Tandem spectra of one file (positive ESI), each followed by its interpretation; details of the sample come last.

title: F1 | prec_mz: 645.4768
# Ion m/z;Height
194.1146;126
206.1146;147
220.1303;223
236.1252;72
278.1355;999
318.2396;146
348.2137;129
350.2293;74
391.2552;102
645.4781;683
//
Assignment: C36H66N2NaO6+; most likely C36H66N2O6 as [M+Na]+. No structure assigned. This scan alone may not settle the call. Estimated probability 0.70. RT 21.2 min.
Peak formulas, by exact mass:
645.4781 = C36H66N2NaO6+ precursor
391.2552 = C20H36N2NaO4+
350.2293 = C18H33NNaO4+
348.2137 = C18H31NNaO4+
318.2396 = C18H33NNaO2+
278.1355 = C13H21NNaO4+
236.1252 = C11H19NNaO3+
220.1303 = C11H19NNaO2+
206.1146 = C10H17NNaO2+
194.1146 = C9H17NNaO2+

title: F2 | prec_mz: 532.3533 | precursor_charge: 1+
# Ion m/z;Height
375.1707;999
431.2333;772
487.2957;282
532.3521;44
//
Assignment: Ranked ion formulas (unconfirmed): C31H51NO4P+ 0.27. Neutral losses: C2H7N to 487.2957. RT 21.3 min.

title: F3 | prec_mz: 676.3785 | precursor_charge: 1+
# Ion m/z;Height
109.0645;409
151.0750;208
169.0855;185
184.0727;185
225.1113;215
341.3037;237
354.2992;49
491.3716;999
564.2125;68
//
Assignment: Tentatively the lipid PS 27:3;O (C33H58NO11P, [M+H]+). Estimated probability 0.84. RT 21.4 min.
Peak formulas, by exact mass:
491.3716 = C30H51O5+
354.2992 = C21H40NO3+
341.3037 = C21H41O3+
225.1113 = C12H17O4+
184.0727 = C5H15NO4P+
169.0855 = C9H13O3+
151.0750 = C9H11O2+
109.0645 = C7H9O+

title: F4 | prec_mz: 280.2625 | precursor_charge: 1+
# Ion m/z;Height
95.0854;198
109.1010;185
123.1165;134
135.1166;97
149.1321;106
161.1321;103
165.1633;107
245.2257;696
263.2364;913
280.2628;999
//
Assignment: Tentatively the lipid FA 18:2 amide (C18H33NO, [M+H]+). Estimated probability 0.66. RT 21.4 min.
Peak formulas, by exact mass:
280.2628 = C18H34NO+ precursor
263.2364 = C18H31O+
245.2257 = C18H29+
165.1633 = C12H21+
149.1321 = C11H17+
135.1166 = C10H15+
123.1165 = C9H15+
109.1010 = C8H13+
95.0854 = C7H11+

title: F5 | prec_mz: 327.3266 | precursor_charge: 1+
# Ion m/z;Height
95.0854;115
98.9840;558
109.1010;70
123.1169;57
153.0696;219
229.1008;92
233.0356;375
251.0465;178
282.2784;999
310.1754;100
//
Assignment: Small ions: 123.1169 C9H15+, 109.1010 C8H13+, 95.0854 C7H11+. RT 21.5 min.

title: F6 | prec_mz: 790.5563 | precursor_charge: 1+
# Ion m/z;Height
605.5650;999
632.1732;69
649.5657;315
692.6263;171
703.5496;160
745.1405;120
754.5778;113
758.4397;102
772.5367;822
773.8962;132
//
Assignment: Best ion formula, uncertain: C42H81NO10P+. Estimated probability 0.79. RT 21.6 min.
Peak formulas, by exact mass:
649.5657 = C41H78O3P+

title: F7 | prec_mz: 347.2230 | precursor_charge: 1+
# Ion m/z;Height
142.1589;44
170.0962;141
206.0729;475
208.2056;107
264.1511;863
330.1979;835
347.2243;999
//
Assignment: Best ion formula, uncertain: C21H32ClN2+. Estimated probability 0.66. RT 21.7 min.
Peak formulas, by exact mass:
347.2243 = C21H32ClN2+ precursor
330.1979 = C21H29ClN+
264.1511 = C16H23ClN+
208.2056 = C14H26N+
206.0729 = C12H13ClN+
170.0962 = C12H12N+
142.1589 = C9H20N+

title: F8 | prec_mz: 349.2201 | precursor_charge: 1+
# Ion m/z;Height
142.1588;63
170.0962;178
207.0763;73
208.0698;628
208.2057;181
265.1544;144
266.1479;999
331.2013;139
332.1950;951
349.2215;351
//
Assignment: Ranked ion formulas (unconfirmed): C16H30N4NaO3+ 0.09. Neutral losses: NH3 to 332.1950. Small ions: 142.1588 C9H20N+. RT 21.7 min.

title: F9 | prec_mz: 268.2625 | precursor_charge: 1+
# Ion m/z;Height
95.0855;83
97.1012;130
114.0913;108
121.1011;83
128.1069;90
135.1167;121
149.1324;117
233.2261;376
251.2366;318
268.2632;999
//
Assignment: Likely the lipid FA 17:1 amide (C17H33NO, [M+H]+). Estimated probability 0.81. RT 21.7 min.
Peak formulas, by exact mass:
268.2632 = C17H34NO+ precursor
251.2366 = C17H31O+
233.2261 = C17H29+
135.1167 = C10H15+
128.1069 = C7H14NO+
121.1011 = C9H13+
114.0913 = C6H12NO+
97.1012 = C7H13+
95.0855 = C7H11+

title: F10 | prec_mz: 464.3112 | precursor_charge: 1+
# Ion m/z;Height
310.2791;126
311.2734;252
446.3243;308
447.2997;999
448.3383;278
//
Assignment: Ion formula C23H47NO6P+; adduct and structure open. This scan alone may not settle the call. Some main peaks are unassigned, so the spectrum may be mixed. RT 21.8 min.

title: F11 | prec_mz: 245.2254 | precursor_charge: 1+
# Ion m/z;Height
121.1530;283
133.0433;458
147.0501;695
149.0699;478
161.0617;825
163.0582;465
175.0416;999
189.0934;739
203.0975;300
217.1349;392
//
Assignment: Ion formula C18H29+; adduct and structure open. This scan alone may not settle the call. Some main peaks are unassigned, so the spectrum may be mixed. RT 21.9 min.

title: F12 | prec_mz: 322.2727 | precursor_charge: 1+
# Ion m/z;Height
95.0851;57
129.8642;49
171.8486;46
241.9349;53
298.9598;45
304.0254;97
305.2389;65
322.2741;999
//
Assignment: Best ion formula, uncertain: C20H36NO2+. RT 22.0 min.

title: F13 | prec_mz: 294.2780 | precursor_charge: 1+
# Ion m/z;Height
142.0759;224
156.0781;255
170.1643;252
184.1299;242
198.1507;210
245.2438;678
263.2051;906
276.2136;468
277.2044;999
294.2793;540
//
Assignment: Ion formula C19H36NO+; adduct and structure open. This scan alone may not settle the call. Some main peaks are unassigned, so the spectrum may be mixed. RT 22.1 min.

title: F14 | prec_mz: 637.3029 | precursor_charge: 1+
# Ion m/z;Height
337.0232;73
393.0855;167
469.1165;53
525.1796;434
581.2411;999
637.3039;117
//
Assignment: Ranked ion formulas (unconfirmed): C29H49O15+ 0.74. Top candidate: [M+H]+ of C29H48O15. Assuming C29H49O15+: assigned ions: 581.2411 C25H41O15+, 525.1796 C21H33O15+, 469.1165 C17H25O15+, 393.0855 C11H21O15+, 337.0232 C7H13O15+. Neutral losses: C4H8 to 581.2411. RT 22.1 min.

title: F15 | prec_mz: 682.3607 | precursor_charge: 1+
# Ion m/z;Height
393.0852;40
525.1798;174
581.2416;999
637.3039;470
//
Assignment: Ranked ion formulas (unconfirmed): C31H56NO15+ 0.60. Assuming C31H56NO15+: assigned ions: 637.3039 C29H49O15+, 581.2416 C25H41O15+, 525.1798 C21H33O15+, 393.0852 C11H21O15+. Neutral losses: C2H7N to 637.3039. RT 22.1 min.

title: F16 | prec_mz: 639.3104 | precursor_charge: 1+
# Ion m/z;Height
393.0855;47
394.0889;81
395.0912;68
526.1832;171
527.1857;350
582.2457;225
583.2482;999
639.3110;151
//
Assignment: Ranked ion formulas (unconfirmed): C31H47N2O12+ 0.08. Neutral losses: C4H8 to 583.2482. RT 22.2 min.

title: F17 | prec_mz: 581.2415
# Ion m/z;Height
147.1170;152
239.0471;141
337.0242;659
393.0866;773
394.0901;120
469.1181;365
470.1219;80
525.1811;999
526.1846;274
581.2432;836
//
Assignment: Neutral losses: C4H8 to 525.1811. Small ions: 147.1170 C11H15+. RT 22.2 min.

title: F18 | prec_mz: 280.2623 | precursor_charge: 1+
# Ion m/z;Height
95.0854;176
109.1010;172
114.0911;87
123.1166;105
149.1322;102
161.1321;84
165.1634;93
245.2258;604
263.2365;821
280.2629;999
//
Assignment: C18H34NO+; most likely C18H33NO as [M+H]+. No structure assigned. Estimated probability 0.88. RT 22.4 min.
Peak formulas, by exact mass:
280.2629 = C18H34NO+ precursor
263.2365 = C18H31O+
245.2258 = C18H29+
165.1634 = C12H21+
149.1322 = C11H17+
123.1166 = C9H15+
114.0911 = C6H12NO+
109.1010 = C8H13+
95.0854 = C7H11+

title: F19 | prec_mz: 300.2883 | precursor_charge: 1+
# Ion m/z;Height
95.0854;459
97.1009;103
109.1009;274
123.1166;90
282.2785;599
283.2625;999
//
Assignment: [M+H]+ of C18H37NO2; probably Palmitoylethanolamide, CCCCCCCCCCCCCCCC(=O)NCCO or a near isomer. Estimated probability 0.74. RT 22.5 min.
Peak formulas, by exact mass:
283.2625 = C18H35O2+
282.2785 = C18H36NO+
123.1166 = C9H15+
109.1009 = C8H13+
97.1009 = C7H13+
95.0854 = C7H11+
Candidates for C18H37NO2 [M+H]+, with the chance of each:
Palmitoylethanolamide, CCCCCCCCCCCCCCCC(=O)NCCO, p=74%
2-aminoethyl hexadecanoate, CCCCCCCCCCCCCCCC(=O)OCCN, p=4%
none of these, p=22%

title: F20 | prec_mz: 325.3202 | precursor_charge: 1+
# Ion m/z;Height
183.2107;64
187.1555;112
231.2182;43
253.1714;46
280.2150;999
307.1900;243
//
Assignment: Best ion formula, uncertain: C20H41N2O+. This scan alone may not settle the call. Some main peaks are unassigned, so the spectrum may be mixed. RT 22.8 min.

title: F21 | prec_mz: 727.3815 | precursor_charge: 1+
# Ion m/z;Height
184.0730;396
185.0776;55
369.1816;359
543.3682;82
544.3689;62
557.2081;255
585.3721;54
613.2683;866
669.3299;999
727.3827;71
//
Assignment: Not annotated. RT 22.9 min.

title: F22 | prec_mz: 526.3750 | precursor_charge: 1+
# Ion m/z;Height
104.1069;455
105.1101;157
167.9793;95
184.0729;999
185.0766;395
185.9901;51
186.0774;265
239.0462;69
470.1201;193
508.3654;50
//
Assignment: Best ion formula, uncertain: C26H55NO7P+. What was isolated is the M+2 isotope of that ion. Estimated probability 0.78. RT 23.0 min.

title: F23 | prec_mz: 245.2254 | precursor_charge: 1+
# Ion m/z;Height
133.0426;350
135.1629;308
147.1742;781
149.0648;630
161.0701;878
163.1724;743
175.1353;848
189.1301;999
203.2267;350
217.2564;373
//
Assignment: Ion formula C18H29+; adduct and structure open. This scan alone may not settle the call. Some main peaks are unassigned, so the spectrum may be mixed. RT 23.0 min.

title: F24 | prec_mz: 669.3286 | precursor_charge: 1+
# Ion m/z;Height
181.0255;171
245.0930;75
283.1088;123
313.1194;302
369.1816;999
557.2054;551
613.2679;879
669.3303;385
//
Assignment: Ranked ion formulas (unconfirmed): C41H46N2NaO5+ 0.13. Neutral losses: C4H8 to 613.2679. RT 23.0 min.

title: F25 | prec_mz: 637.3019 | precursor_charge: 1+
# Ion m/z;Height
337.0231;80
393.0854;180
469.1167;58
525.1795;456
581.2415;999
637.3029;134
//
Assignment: Ranked ion formulas (unconfirmed): C27H50NaO15+ 0.72. Top candidate: [M+Na]+ of C27H50O15. Assuming C27H50NaO15+: assigned ions: 581.2415 C23H42NaO15+, 525.1795 C19H34NaO15+, 469.1167 C15H26NaO15+, 393.0854 C11H21O15+, 337.0231 C7H13O15+. Neutral losses: C4H8 to 581.2415. RT 23.1 min.

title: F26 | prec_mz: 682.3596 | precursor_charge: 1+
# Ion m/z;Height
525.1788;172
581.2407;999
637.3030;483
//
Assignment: Ranked ion formulas (unconfirmed): C35H56NO10S+ 0.58; C31H56NO15+ 0.13. Assuming C35H56NO10S+: fragment formulas: 637.3030 C33H49O10S+, 581.2407 C29H41O10S+, 525.1788 C25H33O10S+. Neutral losses: C2H7N to 637.3030. RT 23.1 min.

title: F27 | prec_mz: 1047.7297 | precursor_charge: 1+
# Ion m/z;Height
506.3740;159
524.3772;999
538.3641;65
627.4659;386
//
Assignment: Ion formula C52H109N2O14P2+; adduct and structure open. This scan alone may not settle the call. Some main peaks are unassigned, so the spectrum may be mixed. RT 23.2 min.

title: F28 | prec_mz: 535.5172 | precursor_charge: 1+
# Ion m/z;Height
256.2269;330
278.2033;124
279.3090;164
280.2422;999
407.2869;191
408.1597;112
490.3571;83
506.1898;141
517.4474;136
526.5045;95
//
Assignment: Best ion formula, uncertain: C34H67N2O2+. This scan alone may not settle the call. RT 23.2 min.

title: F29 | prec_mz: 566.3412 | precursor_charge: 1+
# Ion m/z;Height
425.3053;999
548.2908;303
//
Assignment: Tentatively the lipid PE 22:1;O (C27H52NO9P, [M+H]+). This scan alone may not settle the call. Estimated probability 0.67. RT 23.3 min.
Peak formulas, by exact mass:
425.3053 = C24H44NO3P+•

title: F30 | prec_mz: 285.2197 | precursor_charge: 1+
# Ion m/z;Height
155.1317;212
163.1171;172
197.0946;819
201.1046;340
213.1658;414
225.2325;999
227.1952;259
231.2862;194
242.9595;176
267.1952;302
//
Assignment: Ion formula C20H29O+; adduct and structure open. This scan alone may not settle the call. Some main peaks are unassigned, so the spectrum may be mixed. RT 23.3 min.

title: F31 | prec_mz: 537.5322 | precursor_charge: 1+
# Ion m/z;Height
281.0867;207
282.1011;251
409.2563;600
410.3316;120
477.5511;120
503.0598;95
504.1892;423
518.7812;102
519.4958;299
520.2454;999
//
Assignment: Best ion formula, uncertain: C34H69N2O2+. This scan alone may not settle the call. Some main peaks are unassigned, so the spectrum may be mixed. RT 23.4 min.

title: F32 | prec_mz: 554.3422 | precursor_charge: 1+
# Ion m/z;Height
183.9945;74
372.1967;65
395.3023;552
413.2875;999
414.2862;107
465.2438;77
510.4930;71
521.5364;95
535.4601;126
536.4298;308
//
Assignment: Tentatively the lipid PE 21:0;O (C26H52NO9P, [M+H]+). This scan alone may not settle the call. Estimated probability 0.50. RT 23.4 min.
Peak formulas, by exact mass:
413.2875 = C23H41O6+
395.3023 = C23H41NO4+•

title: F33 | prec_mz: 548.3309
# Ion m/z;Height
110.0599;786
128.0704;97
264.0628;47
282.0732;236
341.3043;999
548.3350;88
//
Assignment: Ranked ion formulas (unconfirmed): C29H46N3O7+ 0.36; C27H51NO8P+ 0.24. Small ions: 128.0704 C6H10NO2+, 110.0599 C6H8NO+. RT 23.4 min.

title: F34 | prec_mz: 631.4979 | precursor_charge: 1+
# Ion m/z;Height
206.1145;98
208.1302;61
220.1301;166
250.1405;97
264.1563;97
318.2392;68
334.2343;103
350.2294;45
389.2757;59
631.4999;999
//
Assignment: No confident match or formula. RT 23.5 min.

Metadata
Organism or sample type: Mus musculus
Instrument: LTQ Orbitrap Velos
Study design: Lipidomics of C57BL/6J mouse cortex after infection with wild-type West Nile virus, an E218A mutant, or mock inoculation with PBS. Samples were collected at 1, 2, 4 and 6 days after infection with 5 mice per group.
Sample: method: LC-MS/MS lipidomics, positive mode, C18 150 mm; extract: MPLEx chloroform/methanol, lipid phase; treatment: West Nile virus E218A mutant; strain: C57BL/6J; material: brain cortex; time: 6 days
Dataset: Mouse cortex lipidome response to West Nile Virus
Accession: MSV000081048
